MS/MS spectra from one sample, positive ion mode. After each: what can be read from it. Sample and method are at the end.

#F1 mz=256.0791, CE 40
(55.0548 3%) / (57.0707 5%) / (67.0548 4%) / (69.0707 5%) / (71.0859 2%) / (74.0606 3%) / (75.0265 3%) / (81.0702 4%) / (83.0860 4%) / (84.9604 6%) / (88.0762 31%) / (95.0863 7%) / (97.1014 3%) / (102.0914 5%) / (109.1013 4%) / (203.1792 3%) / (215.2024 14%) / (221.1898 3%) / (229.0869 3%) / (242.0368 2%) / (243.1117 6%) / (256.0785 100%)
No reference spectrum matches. No formula scored well. Fragments with one fitting formula: 102.0914 C5H12NO+, 88.0762 C4H10NO+, 74.0606 C3H8NO+, 71.0859 C5H11+, 67.0548 C5H7+, 55.0548 C4H7+. The spectrum may be mixed. It comes off at 414 s.

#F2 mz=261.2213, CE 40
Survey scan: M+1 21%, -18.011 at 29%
(67.0549 14%) [C5H7+] / (79.0548 14%) [C6H7+] / (81.0704 17%) [C6H9+] / (91.0546 11%) [C7H7+] / (93.0703 21%) [C7H9+] / (95.0859 15%) [C7H11+] / (98.0968 43%) / (105.0702 10%) [C8H9+] / (107.0858 14%) [C8H11+] / (109.1015 6%) [C8H13+] / (119.0859 8%) [C9H11+] / (121.1013 19%) [C9H13+] / (131.0855 7%) [C10H11+] / (133.1010 10%) [C10H13+] / (135.1169 13%) [C10H15+] / (145.1011 8%) [C11H13+] / (147.1167 10%) [C11H15+] / (149.1327 6%) [C11H17+] / (161.1324 10%) [C12H17+] / (173.1326 6%) [C13H17+ (C5H12O lost)] / (243.2105 16%) [C18H27+ (H2O lost)] / (261.2212 100%) [C18H29O+ (precursor)]
The ion is C18H29O+. Confidence 1.00. It comes off at 413 s.

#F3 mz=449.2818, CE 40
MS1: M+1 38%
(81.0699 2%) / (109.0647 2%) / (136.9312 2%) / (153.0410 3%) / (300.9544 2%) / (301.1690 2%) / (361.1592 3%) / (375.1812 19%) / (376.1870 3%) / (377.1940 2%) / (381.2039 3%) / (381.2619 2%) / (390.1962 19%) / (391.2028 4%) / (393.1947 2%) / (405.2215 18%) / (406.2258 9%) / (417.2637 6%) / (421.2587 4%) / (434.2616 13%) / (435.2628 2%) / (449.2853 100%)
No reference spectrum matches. No formula scored well. Fragments with one fitting formula: 81.0699 C6H9+. It comes off at 414 s.

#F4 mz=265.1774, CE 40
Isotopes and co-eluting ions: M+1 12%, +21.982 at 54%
(55.0549 1%) [C4H7+] / (57.0706 10%) [C4H9+] / (67.0547 1%) [C5H7+] / (69.0705 1%) [C5H9+] / (81.0702 1%) [C6H9+] / (83.0859 1%) [C6H11+] / (84.9601 2%) / (93.0704 1%) [C7H9+] / (95.0856 1%) [C7H11+] / (98.9755 1%) / (122.0716 2%) / (128.9534 1%) / (131.0856 1%) [C10H11+] / (135.0028 2%) / (158.9278 1%) / (203.1443 1%) / (209.1160 2%) [C10H18NaO3+ (C4H8 lost)] / (218.9489 1%) / (219.1742 1%) / (232.9285 1%) / (233.1513 6%) [C13H22NaO2+ (CH4O lost)] / (265.1777 100%) [C14H26NaO3+ (precursor)]
Ion formula probably C14H26NaO3+. Confidence 0.63. It comes off at 412 s.

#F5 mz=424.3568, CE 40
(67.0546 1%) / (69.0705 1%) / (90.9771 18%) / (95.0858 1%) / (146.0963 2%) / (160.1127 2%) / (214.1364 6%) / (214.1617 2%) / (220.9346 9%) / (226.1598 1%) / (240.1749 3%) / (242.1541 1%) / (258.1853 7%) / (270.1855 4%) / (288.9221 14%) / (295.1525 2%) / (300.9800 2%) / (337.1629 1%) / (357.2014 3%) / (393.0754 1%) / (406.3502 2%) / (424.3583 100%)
Ion formula probably C29H46NO+. This ion alone may not settle the call. The spectrum may be mixed. It comes off at 413 s.

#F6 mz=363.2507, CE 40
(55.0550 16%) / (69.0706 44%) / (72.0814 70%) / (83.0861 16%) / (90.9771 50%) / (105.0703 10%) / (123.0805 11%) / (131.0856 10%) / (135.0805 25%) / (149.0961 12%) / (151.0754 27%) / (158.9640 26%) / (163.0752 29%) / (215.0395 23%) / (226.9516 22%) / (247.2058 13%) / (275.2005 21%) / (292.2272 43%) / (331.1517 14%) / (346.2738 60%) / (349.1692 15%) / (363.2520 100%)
Ion formula probably C20H36NaO4+. This ion alone may not settle the call. The spectrum may be mixed. It comes off at 412 s.

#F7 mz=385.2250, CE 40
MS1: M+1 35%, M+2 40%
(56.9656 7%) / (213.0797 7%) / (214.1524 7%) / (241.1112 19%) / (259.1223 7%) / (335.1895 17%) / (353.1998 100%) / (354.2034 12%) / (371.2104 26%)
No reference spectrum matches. Candidate ion formulas, none certain: C20H34ClN2O3+, score 0.44. Neutral losses: CH4O to 353.1998. It comes off at 414 s.

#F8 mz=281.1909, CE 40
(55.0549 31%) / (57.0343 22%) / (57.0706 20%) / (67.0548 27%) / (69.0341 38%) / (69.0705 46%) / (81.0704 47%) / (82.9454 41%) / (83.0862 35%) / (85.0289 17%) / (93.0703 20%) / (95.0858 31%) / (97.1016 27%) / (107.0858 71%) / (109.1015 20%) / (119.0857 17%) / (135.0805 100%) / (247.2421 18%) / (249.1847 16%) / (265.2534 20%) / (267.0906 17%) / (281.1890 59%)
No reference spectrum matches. Candidate ion formulas, none certain: C20H25O+, score 0.40. Fragments with one fitting formula: 135.0805 C9H11O+, 119.0857 C9H11+, 109.1015 C8H13+, 107.0858 C8H11+, 97.1016 C7H13+, 95.0858 C7H11+, 93.0703 C7H9+, 83.0862 C6H11+, 81.0704 C6H9+, 69.0705 C5H9+, 69.0341 C4H5O+, 67.0548 C5H7+, 57.0706 C4H9+, 55.0549 C4H7+. The spectrum may be mixed. It comes off at 414 s.

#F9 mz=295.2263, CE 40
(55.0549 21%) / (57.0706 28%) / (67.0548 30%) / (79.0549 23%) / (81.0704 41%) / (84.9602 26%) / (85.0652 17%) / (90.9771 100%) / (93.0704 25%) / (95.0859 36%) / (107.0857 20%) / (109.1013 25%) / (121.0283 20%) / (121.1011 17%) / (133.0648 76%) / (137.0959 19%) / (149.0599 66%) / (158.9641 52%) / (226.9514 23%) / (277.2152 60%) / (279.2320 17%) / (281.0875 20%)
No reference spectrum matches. No formula scored well. Fragments with one fitting formula: 121.1011 C9H13+, 109.1013 C8H13+, 107.0857 C8H11+, 95.0859 C7H11+, 93.0704 C7H9+, 85.0652 C5H9O+, 81.0704 C6H9+, 79.0549 C6H7+, 67.0548 C5H7+, 57.0706 C4H9+, 55.0549 C4H7+. The spectrum may be mixed. It comes off at 413 s.

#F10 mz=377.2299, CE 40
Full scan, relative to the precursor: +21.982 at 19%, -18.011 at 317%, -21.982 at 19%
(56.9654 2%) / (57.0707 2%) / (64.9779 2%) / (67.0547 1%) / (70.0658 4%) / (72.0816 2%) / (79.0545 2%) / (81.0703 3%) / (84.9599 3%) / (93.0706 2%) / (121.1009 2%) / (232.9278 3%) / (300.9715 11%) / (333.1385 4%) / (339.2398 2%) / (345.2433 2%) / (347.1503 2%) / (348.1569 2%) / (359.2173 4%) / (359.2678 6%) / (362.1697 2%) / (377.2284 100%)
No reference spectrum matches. No formula scored well. Fragments with one fitting formula: 93.0706 C7H9+, 81.0703 C6H9+, 79.0545 C6H7+, 72.0816 C4H10N+, 70.0658 C4H8N+, 67.0547 C5H7+. Commonly read as 70.0658 (proline immonium), though other structures fit. It comes off at 413 s.

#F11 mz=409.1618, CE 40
(55.0550 24%) [C4H7+] / (83.0497 41%) [C5H7O+] / (175.0392 4%) [C10H7O3+] / (215.0707 3%) [C13H11O3+] / (215.2126 4%) / (227.0704 19%) [C14H11O3+] / (228.0742 2%) / (245.0811 7%) [C14H13O4+] / (269.1354 2%) / (309.0738 3%) [C16H14NaO5+] / (327.1225 11%) [C19H19O5+ (C3H7NaO lost)] / (349.1048 6%) [C19H18NaO5+ (C3H8O lost)] / (409.1613 100%) [C22H26NaO6+ (precursor)]
Likely formula C22H26O6 ([M+Na]+, ion C22H26NaO6+). Confidence 0.87. The spectrum may be mixed. It comes off at 414 s.
Structure candidates for C22H26O6 [M+Na]+, most likely first: CC=C(C)C(=O)OC1C(OC(C)C)c2c(ccc3ccc(=O)oc23)OC1(C)C (in silico) 11%; none of these 89%

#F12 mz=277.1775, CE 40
(55.0550 5%) [C4H7+] / (57.0706 8%) [C4H9+] / (67.0549 11%) [C5H7+] / (69.0703 5%) [C5H9+] / (79.0547 9%) [C6H7+] / (81.0704 11%) [C6H9+] / (84.9602 5%) / (85.0653 5%) [C5H9O+] / (91.0546 6%) [C7H7+] / (93.0703 19%) [C7H9+] / (95.0859 10%) [C7H11+] / (105.0699 5%) [C8H9+] / (107.0859 11%) [C8H11+] / (119.0858 5%) [C9H11+] / (121.1014 11%) [C9H13+] / (135.1167 9%) [C10H15+] / (149.1326 6%) [C11H17+] / (177.1276 8%) [C12H17O+] / (214.8876 15%) / (235.1694 5%) [C15H23O2+ (H3NaO lost)] / (259.2042 5%) / (277.1772 100%) [C15H26NaO3+ (precursor)]
Ion formula probably C15H26NaO3+. A better scan would help confirm this. Confidence 0.71. The spectrum may be mixed. It comes off at 413 s.

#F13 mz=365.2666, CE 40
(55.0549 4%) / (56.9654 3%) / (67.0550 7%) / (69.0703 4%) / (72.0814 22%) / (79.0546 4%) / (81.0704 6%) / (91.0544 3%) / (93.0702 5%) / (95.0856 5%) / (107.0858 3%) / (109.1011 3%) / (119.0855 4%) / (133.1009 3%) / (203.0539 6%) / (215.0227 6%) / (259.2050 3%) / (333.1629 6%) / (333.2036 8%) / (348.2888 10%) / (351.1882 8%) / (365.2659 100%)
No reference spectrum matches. No formula scored well. Fragments with one fitting formula: 119.0855 C9H11+, 109.1011 C8H13+, 107.0858 C8H11+, 95.0856 C7H11+, 93.0702 C7H9+, 91.0544 C7H7+, 81.0704 C6H9+, 79.0546 C6H7+, 72.0814 C4H10N+, 69.0703 C5H9+, 55.0549 C4H7+. The spectrum may be mixed. It comes off at 412 s.

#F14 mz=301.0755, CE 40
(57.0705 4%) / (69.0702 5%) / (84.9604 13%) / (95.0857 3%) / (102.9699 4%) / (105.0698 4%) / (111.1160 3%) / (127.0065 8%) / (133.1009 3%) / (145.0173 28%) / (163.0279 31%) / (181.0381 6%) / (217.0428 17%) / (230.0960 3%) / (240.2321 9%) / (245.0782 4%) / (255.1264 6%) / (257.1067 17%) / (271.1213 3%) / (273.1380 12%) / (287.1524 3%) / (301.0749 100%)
Ion formula probably C18H15NaOP+. This ion alone may not settle the call. The spectrum may be mixed. It comes off at 414 s.

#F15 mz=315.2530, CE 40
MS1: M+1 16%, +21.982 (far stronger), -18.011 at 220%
(55.0550 15%) [C4H7+] / (67.0549 51%) [C5H7+] / (69.0705 23%) [C5H9+] / (79.0546 15%) [C6H7+] / (81.0705 87%) [C6H9+] / (83.0860 12%) [C6H11+] / (93.0705 21%) [C7H9+] / (95.0860 78%) [C7H11+] / (97.1015 13%) [C7H13+] / (105.0702 13%) [C8H9+] / (107.0857 18%) [C8H11+] / (109.1015 44%) [C8H13+] / (121.1013 24%) [C9H13+] / (123.1171 24%) [C9H15+] / (135.1174 16%) [C10H15+] / (161.1325 14%) [C12H17+] / (214.7850 35%) / (243.2111 11%) [C18H27+ (H8O4 lost)] / (261.2212 25%) [C18H29O+ (3 H2O lost)] / (279.2319 100%) [C18H31O2+ (2 H2O lost)] / (297.2415 29%) / (301.0588 13%)
A weak lead: FA 18:1;O2, C18H34O4, [M+H]+. Confidence 0.53. It comes off at 414 s.

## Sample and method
Species: Triticum aestivum
Instrument: Thermo Q Exactive HF-X Orbitrap
Run details: strain: Zhoumai 22; method: positive polarity, C18; material: grain; extract: 80% methanol; chromatography: Reversed phase; Thermo Hypersil GOLD C18 (100 x 2.1mm, 1.9um); cultivar: ZM22
Study: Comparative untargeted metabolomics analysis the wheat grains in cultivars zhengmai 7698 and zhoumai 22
